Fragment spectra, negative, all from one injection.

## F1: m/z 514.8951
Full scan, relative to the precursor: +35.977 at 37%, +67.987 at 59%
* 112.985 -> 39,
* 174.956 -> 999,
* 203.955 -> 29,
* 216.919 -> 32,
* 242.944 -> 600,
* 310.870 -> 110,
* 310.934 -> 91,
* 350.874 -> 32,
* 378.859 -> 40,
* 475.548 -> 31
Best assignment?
Likely inorganic or metal-containing ion. Confidence 0.80. Elutes at 319 s. CE 25.

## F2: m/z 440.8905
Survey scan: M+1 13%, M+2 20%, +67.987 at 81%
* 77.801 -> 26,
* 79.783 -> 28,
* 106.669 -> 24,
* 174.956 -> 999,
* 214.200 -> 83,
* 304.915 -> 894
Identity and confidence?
Likely inorganic or metal-containing ion. This scan alone may not settle the call. Confidence 0.78. Elutes at 318 s. CE 25.

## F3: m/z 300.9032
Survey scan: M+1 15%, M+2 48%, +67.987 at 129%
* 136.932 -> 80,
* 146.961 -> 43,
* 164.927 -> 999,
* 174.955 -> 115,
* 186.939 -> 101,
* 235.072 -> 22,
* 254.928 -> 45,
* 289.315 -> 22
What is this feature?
Likely inorganic or metal-containing ion. Confidence 0.80. Elutes at 317 s. CE 25.

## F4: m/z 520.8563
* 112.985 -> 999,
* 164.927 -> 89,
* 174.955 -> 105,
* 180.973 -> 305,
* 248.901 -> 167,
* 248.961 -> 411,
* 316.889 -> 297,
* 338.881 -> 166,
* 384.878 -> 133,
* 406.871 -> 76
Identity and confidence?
Likely inorganic or metal-containing ion. Confidence 0.80. The spectrum may be mixed. Elutes at 326 s. CE 25.

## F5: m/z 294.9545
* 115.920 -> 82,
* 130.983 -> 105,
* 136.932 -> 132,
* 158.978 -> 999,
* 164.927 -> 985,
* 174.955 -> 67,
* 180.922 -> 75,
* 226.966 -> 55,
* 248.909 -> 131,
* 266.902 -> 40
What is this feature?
Likely inorganic or metal-containing ion. Confidence 0.80. The spectrum may be mixed. Elutes at 327 s. CE 25.

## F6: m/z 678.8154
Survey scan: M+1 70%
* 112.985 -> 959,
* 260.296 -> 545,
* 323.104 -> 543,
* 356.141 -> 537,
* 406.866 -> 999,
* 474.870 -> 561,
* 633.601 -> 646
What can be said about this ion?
Likely inorganic or metal-containing ion. Confidence 0.65. Elutes at 318 s. CE 25.

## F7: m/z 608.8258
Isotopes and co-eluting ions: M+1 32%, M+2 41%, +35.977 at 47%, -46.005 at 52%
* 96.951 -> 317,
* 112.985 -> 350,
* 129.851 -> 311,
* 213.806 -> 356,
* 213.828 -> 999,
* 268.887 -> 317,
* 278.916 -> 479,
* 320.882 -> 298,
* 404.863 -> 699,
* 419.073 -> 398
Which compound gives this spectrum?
Likely inorganic or metal-containing ion. Confidence 0.65. Elutes at 325 s. CE 25.

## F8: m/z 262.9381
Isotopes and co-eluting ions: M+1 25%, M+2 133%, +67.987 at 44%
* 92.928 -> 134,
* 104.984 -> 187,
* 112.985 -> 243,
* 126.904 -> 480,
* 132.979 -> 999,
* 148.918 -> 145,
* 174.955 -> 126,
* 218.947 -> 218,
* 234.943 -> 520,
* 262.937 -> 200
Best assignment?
Likely inorganic or metal-containing ion. Confidence 0.80. Elutes at 320 s. CE 25.

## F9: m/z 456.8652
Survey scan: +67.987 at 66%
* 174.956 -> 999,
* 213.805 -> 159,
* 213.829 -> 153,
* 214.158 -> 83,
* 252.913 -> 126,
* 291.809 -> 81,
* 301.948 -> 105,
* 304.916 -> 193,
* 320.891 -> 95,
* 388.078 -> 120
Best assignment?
Likely inorganic or metal-containing ion. Confidence 0.80. Elutes at 316 s. CE 25.

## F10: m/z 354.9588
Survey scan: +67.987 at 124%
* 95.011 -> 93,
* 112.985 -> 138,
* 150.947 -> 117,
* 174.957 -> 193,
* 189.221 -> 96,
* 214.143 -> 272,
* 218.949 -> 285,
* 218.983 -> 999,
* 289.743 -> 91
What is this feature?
Likely inorganic or metal-containing ion. Confidence 0.80. Elutes at 328 s. CE 25.

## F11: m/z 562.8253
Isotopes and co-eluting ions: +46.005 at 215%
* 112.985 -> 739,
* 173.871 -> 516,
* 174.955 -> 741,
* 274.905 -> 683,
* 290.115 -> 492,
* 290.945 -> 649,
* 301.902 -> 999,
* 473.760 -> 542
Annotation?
Likely inorganic or metal-containing ion. Confidence 0.65. Elutes at 317 s. CE 25.

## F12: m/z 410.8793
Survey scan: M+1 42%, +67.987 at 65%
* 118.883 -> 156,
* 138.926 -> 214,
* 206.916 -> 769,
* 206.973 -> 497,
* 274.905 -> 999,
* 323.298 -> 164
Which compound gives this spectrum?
Likely inorganic or metal-containing ion. Confidence 0.80. Elutes at 327 s. CE 25.

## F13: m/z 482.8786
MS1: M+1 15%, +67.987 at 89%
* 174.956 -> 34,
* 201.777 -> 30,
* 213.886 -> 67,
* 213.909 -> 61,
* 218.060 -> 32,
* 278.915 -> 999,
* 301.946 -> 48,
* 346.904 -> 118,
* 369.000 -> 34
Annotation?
Likely inorganic or metal-containing ion. Confidence 0.80. Elutes at 324 s. CE 25.

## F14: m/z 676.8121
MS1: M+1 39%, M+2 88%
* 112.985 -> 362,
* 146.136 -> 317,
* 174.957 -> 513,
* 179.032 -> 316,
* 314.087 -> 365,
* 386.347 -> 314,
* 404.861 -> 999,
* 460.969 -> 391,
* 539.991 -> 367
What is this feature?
Likely inorganic or metal-containing ion. This scan alone may not settle the call. Confidence 0.78. Elutes at 321 s. CE 25.

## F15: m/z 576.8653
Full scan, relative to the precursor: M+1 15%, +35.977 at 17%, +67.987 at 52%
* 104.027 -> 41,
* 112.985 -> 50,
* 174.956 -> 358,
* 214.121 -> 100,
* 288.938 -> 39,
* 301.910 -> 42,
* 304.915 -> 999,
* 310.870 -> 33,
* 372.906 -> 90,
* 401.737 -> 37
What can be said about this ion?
Likely inorganic or metal-containing ion. Confidence 0.80. Elutes at 326 s. CE 25.

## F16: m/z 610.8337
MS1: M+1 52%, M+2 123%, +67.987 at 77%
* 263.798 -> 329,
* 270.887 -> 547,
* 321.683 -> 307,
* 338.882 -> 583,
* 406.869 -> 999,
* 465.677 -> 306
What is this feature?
Likely inorganic or metal-containing ion. Confidence 0.65. Elutes at 318 s. CE 25.

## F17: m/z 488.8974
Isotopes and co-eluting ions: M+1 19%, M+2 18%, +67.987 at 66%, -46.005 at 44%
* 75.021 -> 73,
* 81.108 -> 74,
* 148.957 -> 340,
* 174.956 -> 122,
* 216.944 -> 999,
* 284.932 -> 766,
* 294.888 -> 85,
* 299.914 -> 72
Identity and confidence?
Likely inorganic or metal-containing ion. Confidence 0.80. Elutes at 323 s. CE 25.

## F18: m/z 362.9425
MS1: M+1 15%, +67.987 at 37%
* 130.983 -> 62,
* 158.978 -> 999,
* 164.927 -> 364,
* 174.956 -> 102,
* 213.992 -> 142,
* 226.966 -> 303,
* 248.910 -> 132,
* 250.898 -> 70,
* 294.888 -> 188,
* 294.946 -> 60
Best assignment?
Likely inorganic or metal-containing ion. Confidence 0.80. Elutes at 319 s. CE 25.

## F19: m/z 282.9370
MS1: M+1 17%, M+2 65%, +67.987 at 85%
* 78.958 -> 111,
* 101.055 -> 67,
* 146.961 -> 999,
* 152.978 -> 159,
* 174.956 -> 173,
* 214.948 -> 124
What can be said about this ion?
Likely inorganic or metal-containing ion. Confidence 0.80. Elutes at 327 s. CE 25.

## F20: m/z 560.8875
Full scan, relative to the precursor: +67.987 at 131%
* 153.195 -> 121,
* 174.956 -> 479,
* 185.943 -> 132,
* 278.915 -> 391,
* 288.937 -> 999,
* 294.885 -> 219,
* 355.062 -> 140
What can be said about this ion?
Likely inorganic or metal-containing ion. Confidence 0.80. Elutes at 324 s. CE 25.

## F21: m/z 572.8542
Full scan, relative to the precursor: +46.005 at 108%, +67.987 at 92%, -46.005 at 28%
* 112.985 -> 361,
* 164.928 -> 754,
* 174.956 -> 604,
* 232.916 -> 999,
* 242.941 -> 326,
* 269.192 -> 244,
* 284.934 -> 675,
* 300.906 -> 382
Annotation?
Likely inorganic or metal-containing ion. Confidence 0.80. Elutes at 324 s. CE 25.

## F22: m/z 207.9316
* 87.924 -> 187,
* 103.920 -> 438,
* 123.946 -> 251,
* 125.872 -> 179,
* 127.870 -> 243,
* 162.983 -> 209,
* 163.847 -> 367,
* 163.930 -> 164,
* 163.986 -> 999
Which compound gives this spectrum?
Likely inorganic or metal-containing ion. Confidence 0.80. The spectrum may be mixed. Elutes at 327 s. CE 25.

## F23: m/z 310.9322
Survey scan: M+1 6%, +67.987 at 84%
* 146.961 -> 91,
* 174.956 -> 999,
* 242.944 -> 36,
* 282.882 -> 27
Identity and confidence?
Likely inorganic or metal-containing ion. Confidence 0.80. Elutes at 322 s. CE 25.

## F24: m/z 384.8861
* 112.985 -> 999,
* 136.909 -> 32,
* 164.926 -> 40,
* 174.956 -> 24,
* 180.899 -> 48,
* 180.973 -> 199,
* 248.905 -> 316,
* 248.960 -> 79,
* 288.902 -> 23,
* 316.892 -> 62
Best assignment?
Likely inorganic or metal-containing ion. Confidence 0.80. The spectrum may be mixed. Elutes at 319 s. CE 25.

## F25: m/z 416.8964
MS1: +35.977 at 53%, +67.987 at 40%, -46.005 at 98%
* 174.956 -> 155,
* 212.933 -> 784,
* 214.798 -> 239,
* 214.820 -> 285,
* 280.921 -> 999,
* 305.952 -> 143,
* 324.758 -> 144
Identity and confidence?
Likely inorganic or metal-containing ion. Confidence 0.80. Elutes at 320 s. CE 25.

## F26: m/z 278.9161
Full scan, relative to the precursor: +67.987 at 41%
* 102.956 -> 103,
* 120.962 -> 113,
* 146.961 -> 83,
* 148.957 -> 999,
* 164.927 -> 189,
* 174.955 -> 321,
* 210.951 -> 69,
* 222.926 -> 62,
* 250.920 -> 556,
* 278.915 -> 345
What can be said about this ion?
Likely inorganic or metal-containing ion. Confidence 0.80. Elutes at 323 s. CE 25.

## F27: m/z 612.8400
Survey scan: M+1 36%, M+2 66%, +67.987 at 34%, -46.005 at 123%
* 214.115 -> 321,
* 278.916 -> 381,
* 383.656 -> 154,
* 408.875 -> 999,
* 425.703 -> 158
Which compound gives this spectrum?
Likely inorganic or metal-containing ion. Confidence 0.65. Elutes at 317 s. CE 25.

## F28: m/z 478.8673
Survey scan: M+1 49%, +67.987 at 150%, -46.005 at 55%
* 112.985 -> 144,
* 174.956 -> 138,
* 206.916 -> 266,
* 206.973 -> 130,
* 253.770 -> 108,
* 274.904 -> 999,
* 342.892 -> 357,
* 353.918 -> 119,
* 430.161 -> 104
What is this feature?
Likely inorganic or metal-containing ion. Confidence 0.80. Elutes at 325 s. CE 25.

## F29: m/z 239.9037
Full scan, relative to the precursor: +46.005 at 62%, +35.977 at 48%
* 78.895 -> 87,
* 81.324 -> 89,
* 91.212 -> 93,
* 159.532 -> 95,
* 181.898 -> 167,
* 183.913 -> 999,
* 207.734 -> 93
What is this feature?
Likely inorganic or metal-containing ion. This scan alone may not settle the call. Confidence 0.78. Elutes at 326 s. CE 25.

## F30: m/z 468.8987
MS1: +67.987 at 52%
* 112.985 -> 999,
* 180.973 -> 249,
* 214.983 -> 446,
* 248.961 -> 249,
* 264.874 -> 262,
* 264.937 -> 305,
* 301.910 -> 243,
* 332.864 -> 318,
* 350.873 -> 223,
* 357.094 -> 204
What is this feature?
Likely inorganic or metal-containing ion. Confidence 0.80. Elutes at 322 s. CE 25.

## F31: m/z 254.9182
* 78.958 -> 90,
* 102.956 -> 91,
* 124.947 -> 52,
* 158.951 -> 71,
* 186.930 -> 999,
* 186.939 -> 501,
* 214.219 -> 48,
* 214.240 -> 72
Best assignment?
Likely inorganic or metal-containing ion. Confidence 0.80. The spectrum may be mixed. Elutes at 318 s. CE 25.

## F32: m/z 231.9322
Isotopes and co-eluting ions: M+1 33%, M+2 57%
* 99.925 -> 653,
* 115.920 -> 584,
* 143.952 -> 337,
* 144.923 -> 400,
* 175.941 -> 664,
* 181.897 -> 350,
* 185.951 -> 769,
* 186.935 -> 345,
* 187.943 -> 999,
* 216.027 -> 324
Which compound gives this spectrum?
Likely inorganic or metal-containing ion. Confidence 0.80. Elutes at 327 s. CE 25.

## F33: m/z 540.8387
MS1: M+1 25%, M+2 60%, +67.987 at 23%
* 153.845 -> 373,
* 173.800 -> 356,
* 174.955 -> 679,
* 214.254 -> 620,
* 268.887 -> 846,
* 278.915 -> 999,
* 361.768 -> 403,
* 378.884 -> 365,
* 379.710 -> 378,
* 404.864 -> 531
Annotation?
Likely inorganic or metal-containing ion. Confidence 0.65. Elutes at 322 s. CE 25.

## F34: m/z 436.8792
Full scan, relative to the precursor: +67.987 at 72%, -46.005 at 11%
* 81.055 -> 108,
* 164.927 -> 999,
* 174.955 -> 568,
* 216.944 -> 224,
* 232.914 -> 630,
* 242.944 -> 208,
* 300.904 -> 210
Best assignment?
Likely inorganic or metal-containing ion. Confidence 0.80. Elutes at 323 s. CE 25.

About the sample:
Organism or sample type: Homo sapiens
MS platform: ABI Sciex 6600 TripleTOF
This injection: strain: PLC/PRF/5 (PLC) hepatocellular carcinoma cell line; genotype: circLARP2 knockout; material: Cultured cells; chromatography: HILIC; ACQUITY UPLC BEH Amide (100 x 2.1mm,1.7um)
Project: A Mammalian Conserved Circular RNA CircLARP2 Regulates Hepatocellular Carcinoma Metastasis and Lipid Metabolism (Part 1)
